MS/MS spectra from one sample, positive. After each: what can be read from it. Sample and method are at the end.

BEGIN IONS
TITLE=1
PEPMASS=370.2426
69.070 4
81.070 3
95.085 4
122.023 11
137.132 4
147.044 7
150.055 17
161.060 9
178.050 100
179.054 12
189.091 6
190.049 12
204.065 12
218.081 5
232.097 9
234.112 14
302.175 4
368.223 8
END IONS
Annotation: Tentatively Chartarutine B, CC(C)=CCCC(C)=CCCC(C)=CCc1c(O)cc2c(c1O)CNC2=O or a related isomer (C23H31NO3, [M+H]+). Class: Prenol lipids. Confidence 0.51. Eluted at 8.9 min.
Candidates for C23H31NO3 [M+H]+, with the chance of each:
- 0.24 Chartarutine B, CC(C)=CCCC(C)=CCCC(C)=CCc1c(O)cc2c(c1O)CNC2=O
- 0.76 not listed
Peaks:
- 122.023: C6H4NO2+
- 147.044: C9H7O2+
- 150.055: C8H8NO2+
- 161.060: C10H9O2+
- 178.050: C9H8NO3+ (loss of C14H24)
- 189.091: C12H13O2+ (loss of C11H19NO)
- 190.049: C10H8NO3+ (loss of C13H24)
- 204.065: C11H10NO3+ (loss of C12H22)
- 218.081: C12H12NO3+ (loss of C11H20)
- 232.097: C13H14NO3+ (loss of C10H18)
- 234.112: C13H16NO3+ (loss of C10H16)

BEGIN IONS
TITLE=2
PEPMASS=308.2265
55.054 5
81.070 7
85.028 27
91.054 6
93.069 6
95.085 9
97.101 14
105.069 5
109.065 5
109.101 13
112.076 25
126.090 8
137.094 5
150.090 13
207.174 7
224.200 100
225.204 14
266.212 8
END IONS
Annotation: Ion formula probably C18H30NO3+. Confidence 0.65. Eluted at 8.7 min.
Peaks:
- 55.054: C4H7+
- 81.070: C6H9+
- 85.028: C4H5O2+
- 91.054: C7H7+
- 93.069: C7H9+
- 95.085: C7H11+
- 97.101: C7H13+
- 105.069: C8H9+
- 109.065: C7H9O+ (loss of C11H21NO2)
- 109.101: C8H13+ (loss of C10H17NO3)
- 112.076: C6H10NO+ (loss of C12H20O2)
- 126.090: C7H12NO+ (loss of C11H18O2)
- 150.090: C9H12NO+ (loss of C9H18O2)
- 207.174: C14H23O+ (loss of C4H7NO2)
- 224.200: C14H26NO+ (loss of C4H4O2)
- 266.212: C16H28NO2+ (loss of C2H2O)

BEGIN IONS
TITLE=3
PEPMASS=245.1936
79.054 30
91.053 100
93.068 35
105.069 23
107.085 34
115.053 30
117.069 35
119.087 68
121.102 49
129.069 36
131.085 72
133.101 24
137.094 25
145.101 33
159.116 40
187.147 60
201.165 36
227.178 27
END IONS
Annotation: Formula: undetermined. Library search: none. Eluted at 7.5 min.

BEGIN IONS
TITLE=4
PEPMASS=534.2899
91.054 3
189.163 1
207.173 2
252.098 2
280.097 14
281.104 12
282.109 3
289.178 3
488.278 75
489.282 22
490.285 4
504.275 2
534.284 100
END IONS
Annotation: Tentatively CC1CCC2C(C)(C)C(O)CCC2(C)C12Cc1c(O)cc3c(c1O2)CN(C(Cc1ccccc1)C(=O)O)C3=O or a related isomer (C32H39NO6, [M+H]+). Class: Carboxylic acids and derivatives. Confidence 0.52. Eluted at 7.2 min.
Candidates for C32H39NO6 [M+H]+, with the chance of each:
- 0.40 CC1CCC2C(C)(C)C(O)CCC2(C)C12Cc1c(O)cc3c(c1O2)CN(C(Cc1ccccc1)C(=O)O)C3=O
- 0.17 CC1CCC2C(C)(C)C(O)CCC23Oc2c(c(OCc4ccccc4)cc4c2CN(CC(=O)O)C4=O)CC13C
- 0.43 not listed
Peaks:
- 280.097: C17H14NO3+
- 281.104: C17H15NO3+•
- 488.278: C31H38NO4+ (loss of CH2O2)
- 534.284: C32H40NO6+ (precursor)

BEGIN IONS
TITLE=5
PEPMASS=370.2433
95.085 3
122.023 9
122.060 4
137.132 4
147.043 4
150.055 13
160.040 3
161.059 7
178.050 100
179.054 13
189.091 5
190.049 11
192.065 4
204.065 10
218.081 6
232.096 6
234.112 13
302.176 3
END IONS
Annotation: Tentatively Chartarutine B, CC(C)=CCCC(C)=CCCC(C)=CCc1c(O)cc2c(c1O)CNC2=O or a related isomer (C23H31NO3, [M+H]+). Class: Prenol lipids. Confidence 0.51. Eluted at 6.7 min.
Candidates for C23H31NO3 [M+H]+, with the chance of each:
- 0.24 Chartarutine B, CC(C)=CCCC(C)=CCCC(C)=CCc1c(O)cc2c(c1O)CNC2=O
- 0.76 not listed
Peaks:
- 122.023: C6H4NO2+
- 122.060: C7H8NO+
- 137.132: C10H17+
- 147.043: C9H7O2+
- 150.055: C8H8NO2+
- 161.059: C10H9O2+
- 178.050: C9H8NO3+ (loss of C14H24)
- 189.091: C12H13O2+ (loss of C11H19NO)
- 190.049: C10H8NO3+ (loss of C13H24)
- 192.065: C10H10NO3+ (loss of C13H22)
- 204.065: C11H10NO3+ (loss of C12H22)
- 218.081: C12H12NO3+ (loss of C11H20)
- 232.096: C13H14NO3+ (loss of C10H18)
- 234.112: C13H16NO3+ (loss of C10H16)

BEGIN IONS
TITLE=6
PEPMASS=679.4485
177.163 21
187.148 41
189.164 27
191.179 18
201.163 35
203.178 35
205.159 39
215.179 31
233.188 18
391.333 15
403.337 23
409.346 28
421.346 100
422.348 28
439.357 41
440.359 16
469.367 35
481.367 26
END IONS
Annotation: Ion C38H63O10+, likely [M+H]+ of C38H62O10; structure open. Confidence 0.83. Eluted at 9.1 min.
Peaks:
- 177.163: C13H21+
- 187.148: C14H19+
- 189.164: C14H21+
- 191.179: C14H23+
- 201.163: C15H21+
- 203.178: C15H23+
- 205.159: C14H21O+
- 215.179: C16H23+
- 233.188: C16H25O+
- 391.333: C29H43+
- 409.346: C29H45O+
- 421.346: C30H45O+
- 439.357: C30H47O2+
- 469.367: C31H49O3+
- 481.367: C32H49O3+ (loss of C6H14O7)

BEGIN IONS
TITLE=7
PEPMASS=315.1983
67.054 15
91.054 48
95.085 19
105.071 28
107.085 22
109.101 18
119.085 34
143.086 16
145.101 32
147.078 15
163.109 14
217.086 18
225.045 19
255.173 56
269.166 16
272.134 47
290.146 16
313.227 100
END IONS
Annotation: Composition C20H27O3+; not identified further. Eluted at 7.4 min.

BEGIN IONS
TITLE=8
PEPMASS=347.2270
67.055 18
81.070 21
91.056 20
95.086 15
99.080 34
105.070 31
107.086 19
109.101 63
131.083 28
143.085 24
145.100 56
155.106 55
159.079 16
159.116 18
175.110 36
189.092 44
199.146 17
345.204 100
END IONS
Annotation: Ion formula probably C21H31O4+. A better scan would help confirm this. Confidence 0.75. Eluted at 7.8 min.
Peaks:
- 67.055: C5H7+
- 81.070: C6H9+
- 95.086: C7H11+
- 99.080: C6H11O+
- 105.070: C8H9+
- 107.086: C8H11+
- 109.101: C8H13+
- 143.085: C11H11+
- 145.100: C11H13+
- 155.106: C9H15O2+ (loss of C12H16O2)
- 159.079: C11H11O+ (loss of C10H20O3)
- 159.116: C12H15+ (loss of C9H16O4)
- 199.146: C15H19+ (loss of C6H12O4)

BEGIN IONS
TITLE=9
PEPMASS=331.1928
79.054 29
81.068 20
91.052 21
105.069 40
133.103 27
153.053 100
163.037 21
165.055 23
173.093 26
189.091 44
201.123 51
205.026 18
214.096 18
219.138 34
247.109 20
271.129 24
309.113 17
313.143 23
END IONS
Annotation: Low-mass fragments fit 105.069 C8H9+, 79.054 C6H7+. Formula: undetermined. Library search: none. Eluted at 8.6 min.

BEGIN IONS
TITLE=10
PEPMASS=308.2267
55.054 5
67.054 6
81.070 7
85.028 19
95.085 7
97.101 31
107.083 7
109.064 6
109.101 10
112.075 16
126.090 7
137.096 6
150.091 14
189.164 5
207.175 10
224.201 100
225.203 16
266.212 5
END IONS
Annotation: Ion formula probably C18H30NO3+. Confidence 0.65. Eluted at 8.7 min.
Peaks:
- 55.054: C4H7+
- 67.054: C5H7+
- 81.070: C6H9+
- 85.028: C4H5O2+
- 95.085: C7H11+
- 97.101: C7H13+
- 109.064: C7H9O+ (loss of C11H21NO2)
- 109.101: C8H13+ (loss of C10H17NO3)
- 112.075: C6H10NO+ (loss of C12H20O2)
- 126.090: C7H12NO+ (loss of C11H18O2)
- 137.096: C9H13O+ (loss of C9H17NO2)
- 150.091: C9H12NO+ (loss of C9H18O2)
- 189.164: C14H21+ (loss of C4H9NO3)
- 224.201: C14H26NO+ (loss of C4H4O2)
- 266.212: C16H28NO2+ (loss of C2H2O)

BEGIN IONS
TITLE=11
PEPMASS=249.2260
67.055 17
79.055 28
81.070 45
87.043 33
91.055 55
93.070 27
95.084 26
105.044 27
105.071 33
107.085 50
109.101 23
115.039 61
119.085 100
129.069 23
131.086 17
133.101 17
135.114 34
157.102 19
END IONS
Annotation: Formula: undetermined. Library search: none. Eluted at 8.5 min.

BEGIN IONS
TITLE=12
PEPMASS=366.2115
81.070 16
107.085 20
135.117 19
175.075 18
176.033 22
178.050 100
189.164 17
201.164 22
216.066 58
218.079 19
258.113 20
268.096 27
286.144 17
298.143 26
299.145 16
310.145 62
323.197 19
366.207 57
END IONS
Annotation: Precursor loses C4H8 to 310.145, C5H8 to 298.143. Low-mass fragments fit 135.117 C10H15+, 81.070 C6H9+. Tentative formulas, best first: C23H28NO3+ (score 0.21, explains 83%). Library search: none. Eluted at 6.7 min.

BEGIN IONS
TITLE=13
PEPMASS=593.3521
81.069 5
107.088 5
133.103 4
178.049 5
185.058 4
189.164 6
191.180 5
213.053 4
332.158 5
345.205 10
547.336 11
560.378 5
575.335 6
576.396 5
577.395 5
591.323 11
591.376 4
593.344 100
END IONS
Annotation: Ion formula probably C34H50NaO7+. A better scan would help confirm this. Confidence 0.82. Eluted at 9.6 min.
Peaks:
- 81.069: C6H9+
- 189.164: C14H21+
- 191.180: C14H23+
- 332.158: C17H25NaO5+•
- 547.336: C33H48NaO5+ (loss of CH2O2)
- 575.335: C34H48NaO6+ (loss of H2O)
- 593.344: C34H50NaO7+ (precursor)

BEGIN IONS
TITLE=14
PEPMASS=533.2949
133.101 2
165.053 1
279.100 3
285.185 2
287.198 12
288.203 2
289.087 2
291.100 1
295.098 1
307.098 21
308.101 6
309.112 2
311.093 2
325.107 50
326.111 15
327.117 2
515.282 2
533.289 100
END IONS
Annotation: Ion formula probably C33H41O6+. Confidence 0.81. Eluted at 8.1 min.
Peaks:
- 279.100: C18H15O3+
- 285.185: C19H25O2+
- 307.098: C19H15O4+
- 325.107: C19H17O5+
- 533.289: C33H41O6+ (precursor)

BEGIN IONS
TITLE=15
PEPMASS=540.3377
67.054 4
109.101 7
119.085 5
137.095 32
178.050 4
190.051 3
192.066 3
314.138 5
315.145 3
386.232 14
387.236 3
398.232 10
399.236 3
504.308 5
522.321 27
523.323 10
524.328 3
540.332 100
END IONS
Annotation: Ion C32H46NO6+, likely [M+H]+ of C32H45NO6; structure open. Class: Isoindoles and derivatives. Confidence 0.71. Eluted at 8.4 min.
Peaks:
- 67.054: C5H7+
- 109.101: C8H13+
- 119.085: C9H11+
- 137.095: C9H13O+
- 178.050: C9H8NO3+
- 192.066: C10H10NO3+
- 314.138: C18H20NO4+
- 386.232: C23H32NO4+ (loss of C9H14O2)
- 398.232: C24H32NO4+ (loss of C8H14O2)
- 504.308: C32H42NO4+ (loss of 2 H2O)
- 522.321: C32H44NO5+ (loss of H2O)
- 540.332: C32H46NO6+ (precursor)

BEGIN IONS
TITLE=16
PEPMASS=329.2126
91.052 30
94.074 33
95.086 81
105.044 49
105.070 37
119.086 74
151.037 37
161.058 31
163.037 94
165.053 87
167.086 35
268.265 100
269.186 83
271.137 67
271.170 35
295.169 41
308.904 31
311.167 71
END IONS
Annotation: Low-mass fragments fit 119.086 C9H11+, 105.070 C8H9+, 95.086 C7H11+. Formula: undetermined. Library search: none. Eluted at 9.5 min.

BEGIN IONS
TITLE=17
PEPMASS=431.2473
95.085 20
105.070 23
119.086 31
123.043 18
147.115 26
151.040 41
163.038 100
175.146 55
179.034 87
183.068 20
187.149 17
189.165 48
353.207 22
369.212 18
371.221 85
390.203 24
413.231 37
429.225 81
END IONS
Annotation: Ion C25H35O6+, likely [M+H]+ of C25H34O6; structure open. Confidence 0.85. Eluted at 9.3 min.
Peaks:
- 95.085: C7H11+
- 105.070: C8H9+
- 119.086: C9H11+
- 123.043: C7H7O2+
- 147.115: C11H15+
- 163.038: C9H7O3+
- 179.034: C9H7O4+
- 187.149: C14H19+
- 371.221: C23H31O4+ (loss of C2H4O2)
- 390.203: C22H30O6+•
- 413.231: C25H33O5+ (loss of H2O)

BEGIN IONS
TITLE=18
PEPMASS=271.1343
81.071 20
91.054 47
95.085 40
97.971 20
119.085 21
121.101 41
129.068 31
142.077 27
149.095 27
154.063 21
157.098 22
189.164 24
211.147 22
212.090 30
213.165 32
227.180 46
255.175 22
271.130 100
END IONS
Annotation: Composition C15H20NaO3+; not identified further. Another ion of the same compound would help confirm this. Eluted at 7.1 min.

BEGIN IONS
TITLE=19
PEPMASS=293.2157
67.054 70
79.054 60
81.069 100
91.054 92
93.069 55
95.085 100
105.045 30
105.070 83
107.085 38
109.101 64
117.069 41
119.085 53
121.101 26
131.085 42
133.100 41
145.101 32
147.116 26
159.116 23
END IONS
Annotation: Ion C18H29O3+, likely [M+H]+ of C18H28O3; structure open. Confidence 0.81. Eluted at 7.6 min.
Peaks:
- 67.054: C5H7+
- 79.054: C6H7+
- 81.069: C6H9+
- 91.054: C7H7+
- 93.069: C7H9+
- 95.085: C7H11+ (loss of C11H18O3)
- 105.070: C8H9+ (loss of C10H20O3)
- 107.085: C8H11+ (loss of C10H18O3)
- 109.101: C8H13+ (loss of C10H16O3)
- 117.069: C9H9+ (loss of C9H20O3)
- 119.085: C9H11+ (loss of C9H18O3)
- 121.101: C9H13+ (loss of C9H16O3)
- 131.085: C10H11+ (loss of C8H18O3)
- 133.100: C10H13+ (loss of C8H16O3)
- 145.101: C11H13+ (loss of C7H16O3)
- 147.116: C11H15+ (loss of C7H14O3)
- 159.116: C12H15+ (loss of C6H14O3)

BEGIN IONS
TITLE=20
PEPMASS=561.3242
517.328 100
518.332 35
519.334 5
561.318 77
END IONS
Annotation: Ion formula probably C33H46NaO6+. Confidence 0.81. Eluted at 9.6 min.
Peaks:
- 517.328: C32H46NaO4+ (loss of CO2)
- 561.318: C33H46NaO6+ (precursor)

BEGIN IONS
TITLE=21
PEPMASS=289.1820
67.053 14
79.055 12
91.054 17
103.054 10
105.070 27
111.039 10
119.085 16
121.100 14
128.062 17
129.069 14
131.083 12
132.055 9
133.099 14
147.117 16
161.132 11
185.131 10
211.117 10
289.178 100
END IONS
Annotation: Low-mass fragments fit 105.070 C8H9+, 79.055 C6H7+. Formula: undetermined. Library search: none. Eluted at 7.6 min.

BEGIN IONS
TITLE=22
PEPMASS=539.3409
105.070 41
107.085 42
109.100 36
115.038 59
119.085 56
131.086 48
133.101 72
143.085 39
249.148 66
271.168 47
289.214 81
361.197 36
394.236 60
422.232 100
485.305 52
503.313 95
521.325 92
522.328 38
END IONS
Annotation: Precursor loses H2O to 521.325, 2 H2O to 503.313, 3 H2O to 485.305. Low-mass fragments fit 143.085 C11H11+, 133.101 C10H13+, 131.086 C10H11+, 119.085 C9H11+, 115.038 C5H7O3+, 107.085 C8H11+, 105.070 C8H9+. Formula: undetermined. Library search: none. Eluted at 9.4 min.

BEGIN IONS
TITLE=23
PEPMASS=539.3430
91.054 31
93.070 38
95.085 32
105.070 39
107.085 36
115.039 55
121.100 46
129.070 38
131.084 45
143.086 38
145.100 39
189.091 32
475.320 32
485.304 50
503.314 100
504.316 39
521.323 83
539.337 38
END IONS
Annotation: Ion formula probably C33H47O6+. Another ion of the same compound would help confirm this. Confidence 0.79. Eluted at 9.6 min.
Peaks:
- 91.054: C7H7+
- 93.070: C7H9+
- 95.085: C7H11+
- 105.070: C8H9+
- 107.085: C8H11+
- 115.039: C5H7O3+
- 121.100: C9H13+
- 129.070: C10H9+
- 131.084: C10H11+
- 143.086: C11H11+
- 145.100: C11H13+
- 189.091: C12H13O2+
- 475.320: C32H43O3+ (loss of CH2O2 + H2O)
- 485.304: C33H41O3+ (loss of 3 H2O)
- 503.314: C33H43O4+ (loss of 2 H2O)
- 521.323: C33H45O5+ (loss of H2O)
- 539.337: C33H47O6+ (precursor)

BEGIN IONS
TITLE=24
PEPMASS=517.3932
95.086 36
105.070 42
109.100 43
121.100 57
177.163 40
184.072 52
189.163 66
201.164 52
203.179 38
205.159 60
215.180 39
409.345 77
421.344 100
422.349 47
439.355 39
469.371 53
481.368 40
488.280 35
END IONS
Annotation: Precursor loses 2 H2O to 481.368. Low-mass fragments fit 105.070 C8H9+, 95.086 C7H11+. Formula: undetermined. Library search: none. Eluted at 9.2 min.

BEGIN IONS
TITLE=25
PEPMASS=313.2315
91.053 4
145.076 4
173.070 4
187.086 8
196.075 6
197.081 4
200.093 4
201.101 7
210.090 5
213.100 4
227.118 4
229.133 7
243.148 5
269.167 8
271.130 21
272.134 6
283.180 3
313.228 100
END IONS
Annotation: Formula: undetermined. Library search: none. Eluted at 7.5 min.

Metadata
Organism: Stachybotrys
Acquired on: Xevo G2 Q-Tof
Title: Stachybotrys at
